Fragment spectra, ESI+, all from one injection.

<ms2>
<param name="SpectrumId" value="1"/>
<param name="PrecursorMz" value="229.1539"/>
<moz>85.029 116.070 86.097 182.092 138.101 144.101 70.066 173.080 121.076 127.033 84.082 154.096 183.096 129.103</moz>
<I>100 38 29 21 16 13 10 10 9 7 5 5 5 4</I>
<ann>"C4H5O2+" "C5H10NO2+" "C5H12N+" "" "" "C7H14NO2+ (C4H7NO lost)" "C4H8N+" "" "C7H9N2+" "" "C5H10N+" "" "" ""</ann>
</ms2>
Likely formula C11H20N2O3 ([M+H]+, ion C11H21N2O3+). Likely class: Carboxylic acids and derivatives. A better scan would help confirm this. Observed at 46 s.

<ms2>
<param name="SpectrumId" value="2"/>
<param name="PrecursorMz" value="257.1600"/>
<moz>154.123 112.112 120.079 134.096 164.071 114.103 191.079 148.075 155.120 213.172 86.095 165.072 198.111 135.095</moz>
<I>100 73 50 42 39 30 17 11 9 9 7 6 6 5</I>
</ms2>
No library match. Formula candidates: C11H21N4O3+ 0.48. Fragments with one fitting formula: 112.112 C7H14N+, 86.095 C5H12N+. Observed at 65 s.

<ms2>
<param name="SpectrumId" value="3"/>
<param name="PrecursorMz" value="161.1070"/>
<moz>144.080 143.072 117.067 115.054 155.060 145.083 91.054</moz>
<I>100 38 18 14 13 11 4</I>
<ann>"C10H10N+ (NH3 lost)" "" "" "C9H7+ (CH6N2 lost)" "" "" ""</ann>
</ms2>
Likely Tryptamine, NCCc1c[nH]c2ccccc12 (C10H12N2, [M+H]+). Likely class: Indoles and derivatives. Observed at 68 s.
Candidates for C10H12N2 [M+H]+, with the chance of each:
  Tryptamine, NCCc1c[nH]c2ccccc12: 0.83
  none of these: 0.17

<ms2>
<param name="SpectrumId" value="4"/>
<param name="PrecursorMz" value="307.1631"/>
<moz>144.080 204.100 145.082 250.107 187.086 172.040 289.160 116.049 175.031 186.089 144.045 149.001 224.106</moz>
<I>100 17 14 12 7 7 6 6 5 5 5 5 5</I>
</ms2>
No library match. Formula candidates: C16H23N2O4+ 0.32. Observed at 89 s.

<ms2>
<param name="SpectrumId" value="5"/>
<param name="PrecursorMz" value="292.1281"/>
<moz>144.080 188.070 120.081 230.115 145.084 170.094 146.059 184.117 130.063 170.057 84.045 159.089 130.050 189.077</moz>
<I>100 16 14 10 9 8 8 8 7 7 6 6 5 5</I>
<ann>"C10H10N+" "C11H10NO2+" "C8H10N+" "" "" "C12H12N+" "C9H8NO+" "" "" "" "C4H6NO+" "" "C5H8NO3+" ""</ann>
</ms2>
Ion formula probably C14H18N3O4+. Likely class: Carboxylic acids and derivatives. A better scan would help confirm this. Observed at 95 s.
Candidates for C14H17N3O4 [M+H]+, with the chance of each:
  NC(CO)C(=O)NC(Cc1c[nH]c2ccccc12)C(=O)O: 0.30
  Trp-Ser, NC(Cc1c[nH]c2ccccc12)C(=O)NC(CO)C(=O)O: 0.03
  none of these: 0.67

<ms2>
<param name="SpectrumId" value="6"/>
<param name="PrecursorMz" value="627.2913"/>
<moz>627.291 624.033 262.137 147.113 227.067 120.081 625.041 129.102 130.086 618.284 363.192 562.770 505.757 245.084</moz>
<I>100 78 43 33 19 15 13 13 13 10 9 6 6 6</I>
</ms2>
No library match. No confident formula. Fragments with one fitting formula: 120.081 C8H10N+. Observed at 161 s.

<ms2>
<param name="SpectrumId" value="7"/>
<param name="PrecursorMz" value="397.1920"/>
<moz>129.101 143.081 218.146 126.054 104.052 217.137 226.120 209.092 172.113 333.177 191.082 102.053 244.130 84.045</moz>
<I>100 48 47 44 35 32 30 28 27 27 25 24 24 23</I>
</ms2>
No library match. No confident formula. Losses from the precursor: CH2O2 + H2O to 333.177. Fragments with one fitting formula: 102.053 C4H8NO2+, 84.045 C4H6NO+. Observed at 167 s.

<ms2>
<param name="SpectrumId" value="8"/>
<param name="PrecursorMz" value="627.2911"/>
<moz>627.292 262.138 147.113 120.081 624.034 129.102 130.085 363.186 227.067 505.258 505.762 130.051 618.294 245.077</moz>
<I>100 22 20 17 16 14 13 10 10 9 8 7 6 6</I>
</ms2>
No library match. No confident formula. Fragments with one fitting formula: 120.081 C8H10N+. Observed at 169 s.

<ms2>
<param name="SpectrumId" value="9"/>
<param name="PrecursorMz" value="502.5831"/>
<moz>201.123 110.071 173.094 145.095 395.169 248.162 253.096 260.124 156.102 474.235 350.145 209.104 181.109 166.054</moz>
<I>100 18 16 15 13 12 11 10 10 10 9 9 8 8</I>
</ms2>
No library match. No confident formula. Fragments with one fitting formula: 145.095 C6H13N2O2+. Observed at 172 s.

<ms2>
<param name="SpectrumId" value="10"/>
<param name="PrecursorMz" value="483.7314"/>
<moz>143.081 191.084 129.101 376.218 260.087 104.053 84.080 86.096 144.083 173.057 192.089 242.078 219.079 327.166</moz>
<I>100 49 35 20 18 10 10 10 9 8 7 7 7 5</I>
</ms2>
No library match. No confident formula. Fragments with one fitting formula: 86.096 C5H12N+, 84.080 C5H10N+. Observed at 177 s.

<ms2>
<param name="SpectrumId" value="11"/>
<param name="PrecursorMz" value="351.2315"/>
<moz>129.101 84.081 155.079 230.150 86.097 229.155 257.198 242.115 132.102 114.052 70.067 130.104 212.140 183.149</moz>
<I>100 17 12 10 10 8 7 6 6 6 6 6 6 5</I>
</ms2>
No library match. No confident formula. Fragments with one fitting formula: 86.097 C5H12N+, 84.081 C5H10N+. Observed at 177 s.

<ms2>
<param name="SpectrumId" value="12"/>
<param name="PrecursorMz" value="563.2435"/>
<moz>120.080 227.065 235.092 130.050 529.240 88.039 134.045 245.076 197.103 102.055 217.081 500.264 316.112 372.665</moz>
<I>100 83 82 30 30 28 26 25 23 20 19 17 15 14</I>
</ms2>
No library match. No confident formula. Fragments with one fitting formula: 102.055 C4H8NO2+, 88.039 C3H6NO2+. Observed at 184 s.

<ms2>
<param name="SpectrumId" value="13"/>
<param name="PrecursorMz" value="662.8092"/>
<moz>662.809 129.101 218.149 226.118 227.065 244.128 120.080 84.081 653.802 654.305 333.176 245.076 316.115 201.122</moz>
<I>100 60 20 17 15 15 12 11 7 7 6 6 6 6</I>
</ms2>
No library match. No confident formula. Fragments with one fitting formula: 84.081 C5H10N+. Observed at 185 s.

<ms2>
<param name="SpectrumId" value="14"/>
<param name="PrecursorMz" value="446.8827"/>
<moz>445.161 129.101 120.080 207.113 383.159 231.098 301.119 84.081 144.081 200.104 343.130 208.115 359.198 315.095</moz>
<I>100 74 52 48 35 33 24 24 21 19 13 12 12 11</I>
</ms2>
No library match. No confident formula. Fragments with one fitting formula: 144.081 C10H10N+, 84.081 C5H10N+. Observed at 194 s.

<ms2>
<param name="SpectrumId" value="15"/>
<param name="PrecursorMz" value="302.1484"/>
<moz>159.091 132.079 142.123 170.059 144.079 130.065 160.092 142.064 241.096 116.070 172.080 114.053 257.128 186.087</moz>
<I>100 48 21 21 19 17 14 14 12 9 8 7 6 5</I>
<ann>"C10H11N2+" "C9H10N+" "C8H16NO+" "C11H8NO+" "C10H10N+" "C9H8N+" "" "C10H8N+" "C14H13N2O2+ (C2H7NO lost)" "C5H10NO2+" "" "C5H8NO2+" "C15H17N2O2+ (CH3NO lost)" "C7H12N3O3+"</ann>
</ms2>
[M+H]+ of C16H19N3O3; probably trp-pro, NC(Cc1c[nH]c2ccccc12)C(=O)N1CCCC1C(=O)O or a near isomer. Likely class: Carboxylic acids and derivatives. Observed at 197 s.
Candidates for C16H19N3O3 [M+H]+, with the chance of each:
  trp-pro, NC(Cc1c[nH]c2ccccc12)C(=O)N1CCCC1C(=O)O: 0.83
  none of these: 0.17

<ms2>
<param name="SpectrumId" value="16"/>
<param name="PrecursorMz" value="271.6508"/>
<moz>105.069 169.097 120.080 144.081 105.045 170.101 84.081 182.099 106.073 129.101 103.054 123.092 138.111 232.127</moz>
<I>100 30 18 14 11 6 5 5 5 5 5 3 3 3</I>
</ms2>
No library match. No confident formula. Observed at 215 s.

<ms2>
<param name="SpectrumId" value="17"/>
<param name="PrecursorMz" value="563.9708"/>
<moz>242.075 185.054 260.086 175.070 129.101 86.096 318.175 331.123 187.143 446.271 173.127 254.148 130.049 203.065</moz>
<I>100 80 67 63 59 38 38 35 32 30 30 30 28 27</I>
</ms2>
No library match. No confident formula. Fragments with one fitting formula: 86.096 C5H12N+. Observed at 228 s.

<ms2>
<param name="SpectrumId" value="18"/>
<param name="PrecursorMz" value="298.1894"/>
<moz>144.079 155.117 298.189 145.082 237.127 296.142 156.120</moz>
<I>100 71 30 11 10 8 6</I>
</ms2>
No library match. Formula candidates: C18H24N3O+ 0.73. If right, neutral C18H23N3O, [M+H]+. If C18H24N3O+: peaks explained: 237.127 C17H17O+, 155.117 C8H15N2O+, 144.079 C10H10N+. Observed at 234 s.

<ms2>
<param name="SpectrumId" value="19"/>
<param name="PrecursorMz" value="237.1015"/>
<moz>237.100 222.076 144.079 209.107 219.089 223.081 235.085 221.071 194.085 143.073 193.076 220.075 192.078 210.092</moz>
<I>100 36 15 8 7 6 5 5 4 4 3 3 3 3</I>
<ann>"precursor" "" "C10H10N+ (C5H3NO lost)" "C14H13N2+ (CO lost)" "C15H11N2+ (H2O lost)" "" "" "C14H9N2O+ (CH4 lost)" "" "" "C13H9N2+ (C2H4O lost)" "C15H10NO+ (NH3 lost)" "C14H10N+ (CH3NO lost)" "C14H12NO+ (HCN lost)"</ann>
</ms2>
[M+H]+ of C15H12N2O; best candidate, uncertain: 7,12-dihydro-6H-indolo[2,3-a]quinolizin-4-one, O=c1cccc2n1CCc1c-2[nH]c2ccccc12. Observed at 235 s.
Candidates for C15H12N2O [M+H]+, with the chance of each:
  7,12-dihydro-6H-indolo[2,3-a]quinolizin-4-one, O=c1cccc2n1CCc1c-2[nH]c2ccccc12: 0.53
  CN1c2cccc3c2N2c4c(cccc4O3)CC12: 0.03
  none of these: 0.44

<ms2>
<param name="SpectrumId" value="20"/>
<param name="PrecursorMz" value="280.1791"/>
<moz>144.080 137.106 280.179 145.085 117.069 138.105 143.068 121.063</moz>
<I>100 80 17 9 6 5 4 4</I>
<ann>"C10H10N+" "C8H13N2+" "precursor" "" "C9H9+" "" "" ""</ann>
</ms2>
Likely formula C18H21N3 ([M+H]+, ion C18H22N3+). Observed at 254 s.

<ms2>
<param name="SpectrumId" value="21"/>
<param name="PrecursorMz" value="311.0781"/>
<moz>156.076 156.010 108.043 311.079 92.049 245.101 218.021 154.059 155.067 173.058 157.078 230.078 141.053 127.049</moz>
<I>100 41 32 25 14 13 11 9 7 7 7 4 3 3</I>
<ann>"C6H10N3O2+ (piece *Nc1cc(OC)nc(OC)n1)" "C6H6NO2S+ (piece *S(=O)(=O)c1ccc(N)cc1)" "C6H6NO+" "precursor" "C6H6N+ (piece *c1ccc(N)cc1)" "C12H13N4O2+ (H2O2S lost)" "C6H8N3O4S+ (piece *S(=O)(=O)Nc1cc(OC)nc(OC)n1)" "C6H8N3O2+ (piece *Nc1cc(OC)nc(OC)n1)" "" "" "" "" "" ""</ann>
</ms2>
Likely Sulfadimethoxine, COc1cc(NS(=O)(=O)c2ccc(N)cc2)nc(OC)n1 (C12H14N4O4S, [M+H]+). Likely class: Benzene and substituted derivatives. Observed at 261 s.
Candidates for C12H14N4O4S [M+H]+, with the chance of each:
  Sulfadimethoxine, COc1cc(NS(=O)(=O)c2ccc(N)cc2)nc(OC)n1: 0.79
  sulphamoprine, COc1cc(OC)nc(NS(=O)(=O)c2ccc(N)cc2)n1: 0.09
  Sulfadoxine, COc1ncnc(NS(=O)(=O)c2ccc(N)cc2)c1OC: 0.05
  none of these: 0.07

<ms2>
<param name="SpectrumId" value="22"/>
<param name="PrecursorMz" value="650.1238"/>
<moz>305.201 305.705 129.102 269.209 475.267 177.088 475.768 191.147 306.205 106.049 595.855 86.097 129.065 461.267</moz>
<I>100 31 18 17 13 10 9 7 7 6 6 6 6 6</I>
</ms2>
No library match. No confident formula. Fragments with one fitting formula: 106.049 C3H8NO3+, 86.097 C5H12N+. Observed at 264 s.

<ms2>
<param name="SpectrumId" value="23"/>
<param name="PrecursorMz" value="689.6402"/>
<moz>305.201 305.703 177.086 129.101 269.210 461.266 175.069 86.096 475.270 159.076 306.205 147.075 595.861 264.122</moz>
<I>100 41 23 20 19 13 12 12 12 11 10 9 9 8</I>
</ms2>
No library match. No confident formula. Fragments with one fitting formula: 147.075 C5H11N2O3+, 86.096 C5H12N+. Observed at 264 s.

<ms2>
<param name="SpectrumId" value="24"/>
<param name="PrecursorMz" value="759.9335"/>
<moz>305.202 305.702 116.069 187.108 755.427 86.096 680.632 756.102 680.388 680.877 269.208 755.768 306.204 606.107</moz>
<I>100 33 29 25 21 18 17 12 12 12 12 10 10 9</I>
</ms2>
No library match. No confident formula. Fragments with one fitting formula: 116.069 C5H10NO2+, 86.096 C5H12N+. Observed at 275 s.

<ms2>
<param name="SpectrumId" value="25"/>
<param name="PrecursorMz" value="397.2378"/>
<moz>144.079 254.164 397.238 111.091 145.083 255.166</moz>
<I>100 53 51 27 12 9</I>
<ann>"C10H10N+ (piece *CCc1c[nH]c2ccccc12)" "C16H20N3+" "precursor" "C6H11N2+" "" ""</ann>
</ms2>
Likely Cc1c(C)[n+](CCc2c[nH]c3ccccc23)c(C)n1CCc1c[nH]c2ccccc12 (C26H29N4, [M]+). Likely class: Indoles and derivatives. Observed at 323 s.
Candidates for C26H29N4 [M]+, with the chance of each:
  Cc1c(C)[n+](CCc2c[nH]c3ccccc23)c(C)n1CCc1c[nH]c2ccccc12: 0.76
  none of these: 0.24

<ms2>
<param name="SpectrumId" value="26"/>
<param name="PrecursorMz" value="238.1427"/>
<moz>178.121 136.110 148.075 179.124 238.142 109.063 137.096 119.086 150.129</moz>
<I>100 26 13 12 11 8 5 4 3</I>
<ann>"C11H16NO+ (C2H4O2 lost)" "C9H14N+" "C9H10NO+ (C4H10O2 lost)" "" "precursor" "C7H9O+" "C9H13O+" "" ""</ann>
</ms2>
Likely formula C13H19NO3 ([M+H]+, ion C13H20NO3+). Observed at 324 s.

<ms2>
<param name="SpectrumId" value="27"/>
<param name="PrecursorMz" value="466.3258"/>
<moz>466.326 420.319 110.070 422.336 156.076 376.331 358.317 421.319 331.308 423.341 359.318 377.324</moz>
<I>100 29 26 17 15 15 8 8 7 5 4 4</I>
<ann>"precursor" "C22H47NO4P+ (CH2O2 lost)" "" "C22H49NO4P+ (CO2 lost)" "C4H15NO3P+" "" "" "" "" "" "" ""</ann>
</ms2>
Ion formula probably C23H49NO6P+. A better scan would help confirm this. Observed at 380 s.

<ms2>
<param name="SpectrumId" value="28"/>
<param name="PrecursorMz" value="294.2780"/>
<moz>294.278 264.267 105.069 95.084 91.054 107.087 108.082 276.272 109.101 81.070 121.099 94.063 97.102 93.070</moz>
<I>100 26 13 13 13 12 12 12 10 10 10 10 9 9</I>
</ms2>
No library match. Formula candidates: C19H36NO+ 0.73. If right, neutral C19H35NO, [M+H]+. If C19H36NO+: fragment formulas: 264.267 C18H34N+, 121.099 C9H13+, 109.101 C8H13+, 108.082 C7H10N+, 105.069 C8H9+, 97.102 C7H13+, 95.084 C7H11+, 94.063 C6H8N+, 93.070 C7H9+, 91.054 C7H7+, 81.070 C6H9+. Losses from the precursor: CH2O to 264.267. Observed at 396 s.

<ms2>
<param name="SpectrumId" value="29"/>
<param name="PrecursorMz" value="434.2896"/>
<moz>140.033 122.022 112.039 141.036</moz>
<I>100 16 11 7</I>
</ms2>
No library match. Formula candidates: C22H44NO5S+ 0.10. Observed at 404 s.

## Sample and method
Source given for the study: food metagenome
MS platform: maXis
Method: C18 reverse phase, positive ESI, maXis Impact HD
Material: food
Extract: ethanol-water
Study: GFOP - Food - Plate1-26;28
Keywords: Food, Global FoodOmics, GFOP, Beverage
